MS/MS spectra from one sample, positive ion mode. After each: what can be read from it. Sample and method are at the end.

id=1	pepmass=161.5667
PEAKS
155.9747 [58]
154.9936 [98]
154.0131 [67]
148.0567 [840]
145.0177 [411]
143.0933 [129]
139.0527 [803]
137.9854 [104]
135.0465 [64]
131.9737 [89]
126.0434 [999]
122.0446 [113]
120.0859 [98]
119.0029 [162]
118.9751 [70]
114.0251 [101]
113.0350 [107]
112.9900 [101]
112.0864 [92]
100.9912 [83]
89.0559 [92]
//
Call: Not annotated. RT = 128 s

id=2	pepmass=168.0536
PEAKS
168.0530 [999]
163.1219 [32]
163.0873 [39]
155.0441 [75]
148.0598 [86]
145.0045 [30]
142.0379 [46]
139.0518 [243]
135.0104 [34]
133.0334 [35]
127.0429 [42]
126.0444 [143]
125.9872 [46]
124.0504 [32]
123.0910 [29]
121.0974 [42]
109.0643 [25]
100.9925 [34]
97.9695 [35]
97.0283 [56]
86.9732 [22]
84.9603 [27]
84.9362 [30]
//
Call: Low-mass fragments fit 155.0441 C6H7N2O3+, 97.0283 C5H5O2+. RT = 130 s

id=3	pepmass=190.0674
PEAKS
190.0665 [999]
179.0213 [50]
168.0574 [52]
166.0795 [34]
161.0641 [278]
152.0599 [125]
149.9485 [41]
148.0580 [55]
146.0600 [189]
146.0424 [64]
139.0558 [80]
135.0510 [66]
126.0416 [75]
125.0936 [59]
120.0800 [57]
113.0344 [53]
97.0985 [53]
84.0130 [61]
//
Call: No confident match or formula. RT = 142 s

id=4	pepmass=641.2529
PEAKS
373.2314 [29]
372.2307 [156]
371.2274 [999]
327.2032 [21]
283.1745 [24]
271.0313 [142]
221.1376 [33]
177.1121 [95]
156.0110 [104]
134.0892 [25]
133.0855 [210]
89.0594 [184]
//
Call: Low-mass fragments fit 133.0855 C6H13O3+, 89.0594 C4H9O2+. Commonly read as 133.0855 (polyethylene glycol unit), 89.0594 (polyethylene glycol unit), though other structures fit. RT = 148 s

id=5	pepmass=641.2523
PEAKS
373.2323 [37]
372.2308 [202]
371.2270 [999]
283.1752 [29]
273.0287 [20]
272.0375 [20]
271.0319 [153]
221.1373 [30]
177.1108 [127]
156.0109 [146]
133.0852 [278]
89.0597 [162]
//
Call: Low-mass fragments fit 133.0852 C6H13O3+, 89.0597 C4H9O2+. Commonly read as 133.0852 (polyethylene glycol unit), 89.0597 (polyethylene glycol unit), though other structures fit. RT = 148 s

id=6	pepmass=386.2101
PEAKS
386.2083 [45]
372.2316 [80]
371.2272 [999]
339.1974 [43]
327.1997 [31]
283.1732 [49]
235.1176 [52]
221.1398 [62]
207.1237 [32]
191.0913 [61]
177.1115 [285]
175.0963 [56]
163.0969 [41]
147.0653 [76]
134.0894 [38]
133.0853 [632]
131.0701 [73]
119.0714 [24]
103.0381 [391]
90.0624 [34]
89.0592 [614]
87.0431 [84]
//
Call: Likely magnesium adduct ion: MgC13H34N2O9+. (p = 0.74). RT = 149 s

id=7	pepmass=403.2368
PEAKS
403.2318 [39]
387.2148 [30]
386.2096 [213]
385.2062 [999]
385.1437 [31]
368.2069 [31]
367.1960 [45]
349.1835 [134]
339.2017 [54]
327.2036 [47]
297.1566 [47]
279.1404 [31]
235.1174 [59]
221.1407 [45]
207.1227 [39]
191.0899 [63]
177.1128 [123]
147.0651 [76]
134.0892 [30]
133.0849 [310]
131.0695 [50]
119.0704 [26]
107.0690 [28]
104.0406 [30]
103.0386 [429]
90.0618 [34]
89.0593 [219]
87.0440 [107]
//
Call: Likely magnesium adduct ion: MgC14H36N4O6Na+. (p = 0.73). RT = 150 s

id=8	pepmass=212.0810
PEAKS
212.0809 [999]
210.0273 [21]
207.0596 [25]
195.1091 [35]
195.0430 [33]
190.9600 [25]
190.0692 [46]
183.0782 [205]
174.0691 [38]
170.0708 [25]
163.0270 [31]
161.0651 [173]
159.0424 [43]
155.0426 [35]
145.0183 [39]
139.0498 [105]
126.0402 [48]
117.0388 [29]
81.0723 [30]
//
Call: Mass differences fit C2H2O to 170.0708. Low-mass fragments fit 170.0708 C10H8N3+. RT = 150 s

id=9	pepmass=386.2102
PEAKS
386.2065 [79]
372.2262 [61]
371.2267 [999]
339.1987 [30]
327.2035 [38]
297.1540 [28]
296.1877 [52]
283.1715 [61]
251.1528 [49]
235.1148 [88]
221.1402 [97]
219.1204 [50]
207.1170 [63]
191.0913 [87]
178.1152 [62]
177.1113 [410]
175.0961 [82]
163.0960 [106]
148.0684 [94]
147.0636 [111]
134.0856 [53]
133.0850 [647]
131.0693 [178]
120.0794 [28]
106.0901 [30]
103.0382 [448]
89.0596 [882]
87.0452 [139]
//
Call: Likely magnesium adduct ion: MgC13H34N2O9+. (p = 0.74). RT = 150 s

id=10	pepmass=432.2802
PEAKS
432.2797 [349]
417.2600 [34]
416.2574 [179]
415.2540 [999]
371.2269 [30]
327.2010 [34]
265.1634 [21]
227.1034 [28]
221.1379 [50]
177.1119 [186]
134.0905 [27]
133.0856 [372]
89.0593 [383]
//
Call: Likely Nonaethylene glycol, OCCOCCOCCOCCOCCOCCOCCOCCOCCO (C18H38O10, [M+NH4]+). Class: Organooxygen compounds. (p = 0.87). RT = 154 s.
Ranked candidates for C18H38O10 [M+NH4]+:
- Nonaethylene glycol, OCCOCCOCCOCCOCCOCCOCCOCCOCCO: 87%
- not listed: 13%
Assigned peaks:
- 432.2797 C18H42NO10+ (precursor)
- 415.2540 C18H39O10+
- 221.1379 C10H21O5+ from *CCOCCOCCOCCOCCO
- 177.1119 C8H17O4+ from *CCOCCOCCOCCO
- 133.0856 C6H13O3+ from *CCOCCOCCO
- 89.0593 C4H9O2+ from *CCOCCO

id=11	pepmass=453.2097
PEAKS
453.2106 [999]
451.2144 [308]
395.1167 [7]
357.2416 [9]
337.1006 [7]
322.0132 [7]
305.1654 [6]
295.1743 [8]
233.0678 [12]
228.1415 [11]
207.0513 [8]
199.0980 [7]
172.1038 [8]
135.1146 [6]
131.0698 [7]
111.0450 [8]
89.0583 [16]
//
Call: The ion is C18H38KO10+. Another ion of the same compound would help confirm this. RT = 154 s

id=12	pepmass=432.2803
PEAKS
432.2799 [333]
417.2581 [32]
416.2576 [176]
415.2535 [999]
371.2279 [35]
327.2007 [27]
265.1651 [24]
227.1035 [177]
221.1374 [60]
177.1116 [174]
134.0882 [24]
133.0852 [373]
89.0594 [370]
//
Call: Likely Nonaethylene glycol, OCCOCCOCCOCCOCCOCCOCCOCCOCCO (C18H38O10, [M+NH4]+). Class: Organooxygen compounds. (p = 0.87). RT = 155 s.
Ranked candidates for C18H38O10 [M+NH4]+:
- Nonaethylene glycol, OCCOCCOCCOCCOCCOCCOCCOCCOCCO: 87%
- not listed: 13%
Assigned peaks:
- 432.2799 C18H42NO10+ (precursor)
- 415.2535 C18H39O10+
- 221.1374 C10H21O5+ from *CCOCCOCCOCCOCCO
- 177.1116 C8H17O4+ from *CCOCCOCCOCCO
- 133.0852 C6H13O3+ from *CCOCCOCCO
- 89.0594 C4H9O2+ from *CCOCCO

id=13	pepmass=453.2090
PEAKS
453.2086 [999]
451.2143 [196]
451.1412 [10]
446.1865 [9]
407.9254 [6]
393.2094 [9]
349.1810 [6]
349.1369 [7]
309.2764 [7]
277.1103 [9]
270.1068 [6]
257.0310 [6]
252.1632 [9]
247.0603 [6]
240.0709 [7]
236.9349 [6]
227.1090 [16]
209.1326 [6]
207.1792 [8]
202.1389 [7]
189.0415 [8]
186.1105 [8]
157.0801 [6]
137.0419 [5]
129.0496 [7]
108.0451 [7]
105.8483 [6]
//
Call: The ion is C18H38KO10+. Another ion of the same compound would help confirm this. RT = 155 s

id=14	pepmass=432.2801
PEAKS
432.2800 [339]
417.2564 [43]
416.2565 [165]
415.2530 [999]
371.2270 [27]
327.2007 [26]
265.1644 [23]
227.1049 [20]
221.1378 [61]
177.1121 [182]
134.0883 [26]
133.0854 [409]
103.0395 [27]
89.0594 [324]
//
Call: Likely Nonaethylene glycol, OCCOCCOCCOCCOCCOCCOCCOCCOCCO (C18H38O10, [M+NH4]+). Class: Organooxygen compounds. (p = 0.87). RT = 156 s.
Ranked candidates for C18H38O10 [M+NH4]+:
- Nonaethylene glycol, OCCOCCOCCOCCOCCOCCOCCOCCOCCO: 87%
- not listed: 13%
Assigned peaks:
- 432.2800 C18H42NO10+ (precursor)
- 415.2530 C18H39O10+
- 221.1378 C10H21O5+ from *CCOCCOCCOCCOCCO
- 177.1121 C8H17O4+ from *CCOCCOCCOCCO
- 133.0854 C6H13O3+ from *CCOCCOCCO
- 89.0594 C4H9O2+ from *CCOCCO

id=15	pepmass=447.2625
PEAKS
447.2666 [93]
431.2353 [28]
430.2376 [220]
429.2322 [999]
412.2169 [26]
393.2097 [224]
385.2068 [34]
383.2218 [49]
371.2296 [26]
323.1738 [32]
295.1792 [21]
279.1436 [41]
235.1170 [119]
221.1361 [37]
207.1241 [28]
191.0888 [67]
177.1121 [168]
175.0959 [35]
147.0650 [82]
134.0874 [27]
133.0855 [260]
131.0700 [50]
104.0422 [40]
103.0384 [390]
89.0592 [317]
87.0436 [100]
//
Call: Low-mass fragments fit 147.0650 C6H11O4+, 133.0855 C6H13O3+, 103.0384 C4H7O3+, 89.0592 C4H9O2+, 87.0436 C4H7O2+. Commonly read as 133.0855 (polyethylene glycol unit), 89.0592 (polyethylene glycol unit), though other structures fit. RT = 157 s

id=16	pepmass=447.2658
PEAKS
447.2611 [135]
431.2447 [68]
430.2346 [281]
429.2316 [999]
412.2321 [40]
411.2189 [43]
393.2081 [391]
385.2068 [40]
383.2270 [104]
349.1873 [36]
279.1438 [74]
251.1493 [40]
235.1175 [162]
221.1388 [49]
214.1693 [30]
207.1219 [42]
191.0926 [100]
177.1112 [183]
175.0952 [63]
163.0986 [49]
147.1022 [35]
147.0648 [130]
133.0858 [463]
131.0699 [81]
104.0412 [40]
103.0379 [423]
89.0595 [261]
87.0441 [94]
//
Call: Low-mass fragments fit 147.0648 C6H11O4+, 133.0858 C6H13O3+, 131.0699 C6H11O3+, 89.0595 C4H9O2+, 87.0441 C4H7O2+. Commonly read as 133.0858 (polyethylene glycol unit), 89.0595 (polyethylene glycol unit), though other structures fit. RT = 158 s

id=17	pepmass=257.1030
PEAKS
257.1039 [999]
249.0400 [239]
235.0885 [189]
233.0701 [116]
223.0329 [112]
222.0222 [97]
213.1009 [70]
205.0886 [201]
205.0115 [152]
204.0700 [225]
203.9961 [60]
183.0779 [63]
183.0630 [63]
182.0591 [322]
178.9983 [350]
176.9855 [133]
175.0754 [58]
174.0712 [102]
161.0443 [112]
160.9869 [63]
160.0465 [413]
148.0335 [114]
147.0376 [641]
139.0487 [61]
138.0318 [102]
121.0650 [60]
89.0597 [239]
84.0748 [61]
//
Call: Low-mass fragments fit 161.0443 C6H9O5+, 121.0650 C8H9O+, 89.0597 C4H9O2+. Commonly read as 89.0597 (polyethylene glycol unit), though other structures fit. RT = 162 s

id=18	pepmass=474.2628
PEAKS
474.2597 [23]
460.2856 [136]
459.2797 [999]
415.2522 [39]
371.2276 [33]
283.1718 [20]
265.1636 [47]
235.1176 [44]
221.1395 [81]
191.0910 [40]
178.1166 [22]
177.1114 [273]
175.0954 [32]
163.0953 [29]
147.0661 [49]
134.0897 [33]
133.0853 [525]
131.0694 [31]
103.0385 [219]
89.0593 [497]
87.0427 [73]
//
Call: Low-mass fragments fit 133.0853 C6H13O3+, 103.0385 C4H7O3+, 89.0593 C4H9O2+. Commonly read as 133.0853 (polyethylene glycol unit), 89.0593 (polyethylene glycol unit), though other structures fit. RT = 163 s

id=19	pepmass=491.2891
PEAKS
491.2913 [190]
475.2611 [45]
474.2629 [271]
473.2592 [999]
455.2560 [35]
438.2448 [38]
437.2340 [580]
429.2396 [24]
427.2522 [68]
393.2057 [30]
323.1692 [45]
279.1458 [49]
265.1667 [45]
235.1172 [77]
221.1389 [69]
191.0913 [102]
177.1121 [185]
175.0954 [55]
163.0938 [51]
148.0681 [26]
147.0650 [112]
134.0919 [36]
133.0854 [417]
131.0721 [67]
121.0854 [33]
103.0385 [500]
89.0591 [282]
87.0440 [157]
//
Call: Low-mass fragments fit 147.0650 C6H11O4+, 133.0854 C6H13O3+, 103.0385 C4H7O3+, 89.0591 C4H9O2+, 87.0440 C4H7O2+. Commonly read as 133.0854 (polyethylene glycol unit), 89.0591 (polyethylene glycol unit), though other structures fit. RT = 163 s

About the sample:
Species: Homo sapiens
Instrument: maXis
Study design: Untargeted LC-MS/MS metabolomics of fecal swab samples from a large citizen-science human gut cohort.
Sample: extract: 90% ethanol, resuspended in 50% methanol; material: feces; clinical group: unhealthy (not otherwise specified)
Data set: AmericanGut3K dataset
Keywords: Fecal
